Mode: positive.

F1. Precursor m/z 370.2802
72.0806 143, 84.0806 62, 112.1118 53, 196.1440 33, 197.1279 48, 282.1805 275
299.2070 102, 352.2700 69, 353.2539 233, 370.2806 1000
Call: Best ion formula, uncertain: C18H36N5O3+. CE 28.
Fragment ions: 370.2806 C18H36N5O3+ precursor | 353.2539 C18H33N4O3+ (loss of NH3) | 352.2700 C18H34N5O2+ (loss of H2O) | 299.2070 C14H27N4O3+ (loss of C4H9N) | 282.1805 C14H24N3O3+ (loss of C4H12N2) | 196.1440 C10H18N3O+ | 112.1118 C7H14N+ | 84.0806 C5H10N+ | 72.0806 C4H10N+
